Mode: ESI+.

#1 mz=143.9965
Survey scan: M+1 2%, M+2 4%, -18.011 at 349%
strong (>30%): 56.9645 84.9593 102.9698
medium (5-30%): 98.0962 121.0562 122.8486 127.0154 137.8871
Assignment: Likely inorganic or metal-containing ion. RT = 15.0 min CE 35.

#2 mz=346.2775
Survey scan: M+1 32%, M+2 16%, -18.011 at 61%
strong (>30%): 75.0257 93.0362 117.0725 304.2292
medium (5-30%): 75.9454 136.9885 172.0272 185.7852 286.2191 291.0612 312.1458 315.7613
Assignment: Precursor loses C3H6 to 304.2292. Formula candidates: C19H40NO2S+ 0.11. RT = 15.0 min CE 35.

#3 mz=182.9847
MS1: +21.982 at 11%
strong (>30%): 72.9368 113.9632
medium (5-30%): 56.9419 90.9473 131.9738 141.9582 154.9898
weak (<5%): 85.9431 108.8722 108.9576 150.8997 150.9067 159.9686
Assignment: Likely inorganic or metal-containing ion. RT = 15.0 min CE 35.

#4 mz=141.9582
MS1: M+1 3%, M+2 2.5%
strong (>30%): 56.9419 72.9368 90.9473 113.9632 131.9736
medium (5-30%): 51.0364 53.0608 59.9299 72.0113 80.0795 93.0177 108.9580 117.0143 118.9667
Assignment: Likely inorganic or metal-containing ion. RT = 15.0 min CE 35.

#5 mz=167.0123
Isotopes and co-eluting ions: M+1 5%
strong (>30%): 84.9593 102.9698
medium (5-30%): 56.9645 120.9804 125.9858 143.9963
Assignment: Reads as calcium adduct ion (CaC5H7N2O2+). RT = 15.0 min CE 35.

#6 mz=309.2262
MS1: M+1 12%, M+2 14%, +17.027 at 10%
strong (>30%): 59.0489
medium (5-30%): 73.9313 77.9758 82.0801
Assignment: Tentatively PPG (5), CC(O)COC(C)COC(C)COC(C)COC(C)CO (C15H32O6, [M+H]+). RT = 15.0 min CE 35.
Ranked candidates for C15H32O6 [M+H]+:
58% PPG (5), CC(O)COC(C)COC(C)COC(C)COC(C)CO
4% CC(O)COCC(C)OC(C)COCC(C)OC(C)CO
3% CC(O)COC(C)COCC(C)OCC(C)OCC(C)O
35% other
Peaks:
m/z 59.0489 C3H7O+

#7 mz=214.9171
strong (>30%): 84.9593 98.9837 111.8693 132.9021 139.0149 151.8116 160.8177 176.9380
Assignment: Likely inorganic or metal-containing ion. RT = 15.0 min CE 35.

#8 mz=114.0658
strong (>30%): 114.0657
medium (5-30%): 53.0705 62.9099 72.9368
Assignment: Tentative composition C4H8N3O+. This scan alone may not settle the call. The spectrum may be mixed. RT = 15.0 min CE 35.

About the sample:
Species: Homo sapiens
Acquired on: Obitrap ID-X Tribrid
Study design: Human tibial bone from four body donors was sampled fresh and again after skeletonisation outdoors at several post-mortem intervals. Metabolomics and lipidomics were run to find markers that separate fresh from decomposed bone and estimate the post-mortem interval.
Method: HILIC, positive ESI, metabolomics
Material: tibial bone
Decomposition stage: Fresh
Time: 2-10 days (fresh, pre-placement)
Clinical group: deceased body donor
Project: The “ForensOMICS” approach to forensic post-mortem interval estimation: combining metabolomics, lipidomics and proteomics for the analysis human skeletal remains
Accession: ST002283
